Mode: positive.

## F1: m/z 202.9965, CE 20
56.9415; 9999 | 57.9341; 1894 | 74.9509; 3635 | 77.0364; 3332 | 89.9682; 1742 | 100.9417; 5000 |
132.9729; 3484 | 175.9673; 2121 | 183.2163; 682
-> Likely inorganic or metal-containing ion. Confidence 0.65. RT = 1295 s

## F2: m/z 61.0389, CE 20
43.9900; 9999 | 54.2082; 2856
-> Ion formula probably CH5N2O+. This scan alone may not settle the call. Much of the strong signal is not assigned to this ion. RT = 1296 s

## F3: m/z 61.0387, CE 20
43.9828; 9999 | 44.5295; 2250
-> Ion formula probably CH5N2O+. This scan alone may not settle the call. Much of the strong signal is not assigned to this ion. RT = 1296 s

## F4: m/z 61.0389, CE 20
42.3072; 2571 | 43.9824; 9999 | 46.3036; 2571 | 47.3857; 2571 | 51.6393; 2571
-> Ion formula probably CH5N2O+. This scan alone may not settle the call. Much of the strong signal is not assigned to this ion. RT = 1297 s

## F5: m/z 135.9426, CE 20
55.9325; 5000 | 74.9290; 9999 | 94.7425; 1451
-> Likely inorganic or metal-containing ion. This scan alone may not settle the call. Confidence 0.78. RT = 1297 s

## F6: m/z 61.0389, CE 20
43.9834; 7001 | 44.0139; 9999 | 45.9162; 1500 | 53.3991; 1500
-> Ion formula probably CH5N2O+. This scan alone may not settle the call. Much of the strong signal is not assigned to this ion. RT = 1297 s

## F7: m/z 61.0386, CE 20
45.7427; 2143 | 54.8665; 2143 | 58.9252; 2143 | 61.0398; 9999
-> Ion formula probably CH5N2O+. This scan alone may not settle the call. RT = 1298 s

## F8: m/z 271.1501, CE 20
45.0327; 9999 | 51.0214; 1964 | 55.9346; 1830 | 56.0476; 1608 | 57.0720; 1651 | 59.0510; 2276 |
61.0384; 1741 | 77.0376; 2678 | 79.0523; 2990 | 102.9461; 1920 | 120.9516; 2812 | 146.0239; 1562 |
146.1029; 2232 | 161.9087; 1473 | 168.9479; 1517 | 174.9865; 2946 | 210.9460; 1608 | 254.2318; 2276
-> By mass alone: 56.0476 C3H6N+, 45.0327 C2H5O+. RT = 1298 s

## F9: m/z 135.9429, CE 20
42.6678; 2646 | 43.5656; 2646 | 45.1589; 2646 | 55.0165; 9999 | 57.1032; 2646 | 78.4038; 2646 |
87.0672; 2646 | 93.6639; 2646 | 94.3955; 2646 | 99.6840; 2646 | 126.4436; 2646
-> Likely inorganic or metal-containing ion. This scan alone may not settle the call. Confidence 0.78. RT = 1298 s

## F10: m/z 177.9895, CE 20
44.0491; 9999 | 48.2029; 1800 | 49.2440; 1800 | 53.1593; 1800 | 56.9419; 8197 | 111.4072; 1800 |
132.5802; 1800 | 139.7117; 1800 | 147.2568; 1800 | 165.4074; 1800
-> Likely inorganic or metal-containing ion. This scan alone may not settle the call. Confidence 0.78. RT = 1299 s

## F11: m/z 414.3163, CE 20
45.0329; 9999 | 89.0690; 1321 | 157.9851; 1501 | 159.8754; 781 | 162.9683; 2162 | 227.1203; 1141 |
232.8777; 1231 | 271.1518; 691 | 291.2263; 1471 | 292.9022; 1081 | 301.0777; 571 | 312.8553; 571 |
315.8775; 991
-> Ion formula probably C23H44NO5+. This scan alone may not settle the call. Confidence 0.78. RT = 1299 s.
Peak formulas, by exact mass: 45.0329 = C2H5O+; 271.1518 = C14H23O5+

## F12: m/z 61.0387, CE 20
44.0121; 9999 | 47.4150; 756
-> [M+H]+ of CH4N2O; best candidate, uncertain: Urea, NC(N)=O. This scan alone may not settle the call. Confidence 0.69. RT = 1301 s.
Peak formulas, by exact mass: 44.0121 = CH2NO+
Candidates for CH4N2O [M+H]+, with the chance of each: Urea, NC(N)=O 0.69; something else 0.31

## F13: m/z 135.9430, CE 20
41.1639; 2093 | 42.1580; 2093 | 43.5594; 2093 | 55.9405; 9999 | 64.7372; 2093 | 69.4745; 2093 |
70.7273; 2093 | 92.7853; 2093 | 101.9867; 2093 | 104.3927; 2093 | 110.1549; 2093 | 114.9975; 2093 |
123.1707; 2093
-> Likely inorganic or metal-containing ion. This scan alone may not settle the call. Confidence 0.78. RT = 1302 s

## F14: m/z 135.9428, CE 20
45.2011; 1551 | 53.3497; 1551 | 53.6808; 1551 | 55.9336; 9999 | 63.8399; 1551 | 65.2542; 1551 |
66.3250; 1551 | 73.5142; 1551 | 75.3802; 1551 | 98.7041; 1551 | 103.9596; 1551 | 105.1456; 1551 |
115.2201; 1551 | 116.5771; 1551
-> Likely inorganic or metal-containing ion. This scan alone may not settle the call. Confidence 0.78. RT = 1303 s

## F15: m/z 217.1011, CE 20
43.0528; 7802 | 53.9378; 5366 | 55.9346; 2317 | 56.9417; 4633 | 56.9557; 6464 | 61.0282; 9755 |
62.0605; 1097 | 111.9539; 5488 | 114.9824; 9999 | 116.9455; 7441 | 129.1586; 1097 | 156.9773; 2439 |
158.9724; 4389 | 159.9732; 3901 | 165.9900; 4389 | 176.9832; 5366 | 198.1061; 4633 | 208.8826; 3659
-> Likely inorganic or metal-containing ion. This scan alone may not settle the call. Confidence 0.77. RT = 1303 s

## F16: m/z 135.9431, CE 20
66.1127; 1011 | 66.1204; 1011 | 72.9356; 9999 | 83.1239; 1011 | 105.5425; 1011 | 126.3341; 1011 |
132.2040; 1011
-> Likely inorganic or metal-containing ion. This scan alone may not settle the call. Confidence 0.78. RT = 1304 s

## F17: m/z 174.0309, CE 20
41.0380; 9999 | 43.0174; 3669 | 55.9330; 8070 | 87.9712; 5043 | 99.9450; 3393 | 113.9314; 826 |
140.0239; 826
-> Likely inorganic or metal-containing ion. This scan alone may not settle the call. Confidence 0.78. RT = 1305 s

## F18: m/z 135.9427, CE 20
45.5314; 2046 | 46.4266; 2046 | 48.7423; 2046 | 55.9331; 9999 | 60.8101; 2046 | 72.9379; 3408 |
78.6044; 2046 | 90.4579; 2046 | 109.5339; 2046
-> Likely inorganic or metal-containing ion. This scan alone may not settle the call. Confidence 0.78. RT = 1305 s

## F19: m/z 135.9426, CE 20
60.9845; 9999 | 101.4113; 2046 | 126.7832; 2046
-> Likely inorganic or metal-containing ion. This scan alone may not settle the call. Confidence 0.78. RT = 1305 s

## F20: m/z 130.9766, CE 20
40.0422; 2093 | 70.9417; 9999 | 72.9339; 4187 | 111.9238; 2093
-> Likely inorganic or metal-containing ion. Confidence 0.65. RT = 1306 s

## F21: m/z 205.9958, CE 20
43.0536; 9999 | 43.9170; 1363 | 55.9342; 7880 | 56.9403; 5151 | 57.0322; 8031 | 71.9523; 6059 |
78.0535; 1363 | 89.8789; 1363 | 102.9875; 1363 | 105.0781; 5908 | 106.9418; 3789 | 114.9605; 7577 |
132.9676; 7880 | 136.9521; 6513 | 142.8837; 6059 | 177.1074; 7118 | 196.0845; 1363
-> Likely inorganic or metal-containing ion. Confidence 0.65. RT = 1306 s

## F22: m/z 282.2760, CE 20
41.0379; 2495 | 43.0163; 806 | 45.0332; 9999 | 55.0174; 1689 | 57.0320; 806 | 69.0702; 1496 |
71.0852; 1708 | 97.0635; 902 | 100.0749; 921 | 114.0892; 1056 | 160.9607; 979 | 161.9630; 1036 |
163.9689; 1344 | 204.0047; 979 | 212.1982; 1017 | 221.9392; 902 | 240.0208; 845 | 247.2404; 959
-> Ion formula probably C18H36NO+. Confidence 0.72. RT = 1307 s.
Peak formulas, by exact mass: 41.0379 = C3H5+; 43.0163 = C2H3O+; 45.0332 = C2H5O+; 55.0174 = C3H3O+; 57.0320 = C3H5O+; 69.0702 = C5H9+; 71.0852 = C5H11+; 97.0635 = C6H9O+; 100.0749 = C5H10NO+; 114.0892 = C6H12NO+; 212.1982 = C13H26NO+; 247.2404 = C18H31+

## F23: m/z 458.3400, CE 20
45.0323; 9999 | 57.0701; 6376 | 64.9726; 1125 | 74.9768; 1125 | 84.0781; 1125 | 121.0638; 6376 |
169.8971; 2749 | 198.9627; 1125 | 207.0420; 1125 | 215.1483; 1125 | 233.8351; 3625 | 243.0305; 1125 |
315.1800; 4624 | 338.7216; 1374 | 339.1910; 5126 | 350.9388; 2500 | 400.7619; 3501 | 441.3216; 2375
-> Ion formula probably C25H48NO6+. Another ion of the same compound would help confirm this. RT = 1307 s

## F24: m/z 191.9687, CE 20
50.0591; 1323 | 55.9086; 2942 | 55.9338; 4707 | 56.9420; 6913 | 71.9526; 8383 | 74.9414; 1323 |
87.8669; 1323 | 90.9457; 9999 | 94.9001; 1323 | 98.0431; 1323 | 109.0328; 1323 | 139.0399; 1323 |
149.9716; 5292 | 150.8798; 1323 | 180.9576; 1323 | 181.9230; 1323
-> Likely inorganic or metal-containing ion. Confidence 0.65. RT = 1307 s

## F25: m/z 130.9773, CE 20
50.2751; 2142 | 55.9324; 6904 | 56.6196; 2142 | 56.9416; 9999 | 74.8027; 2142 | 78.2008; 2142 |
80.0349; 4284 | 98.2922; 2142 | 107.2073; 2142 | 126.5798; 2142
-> Likely inorganic or metal-containing ion. This scan alone may not settle the call. Confidence 0.78. RT = 1308 s

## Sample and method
Source: Homo sapiens
Acquired on: Bruker TIMS tof MS
Preparation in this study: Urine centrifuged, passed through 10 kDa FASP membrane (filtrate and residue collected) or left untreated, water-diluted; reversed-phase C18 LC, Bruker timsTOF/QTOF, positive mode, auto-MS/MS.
Run details: extract: FASP filtrate; material: urine; chromatography: Reversed phase; Bruker Intensity Solo 1.8 C18-2 (2.1 × 100 mm 1.8 μm 90 Å); factor: Metabolite peak Area; sample source: Urine
Project: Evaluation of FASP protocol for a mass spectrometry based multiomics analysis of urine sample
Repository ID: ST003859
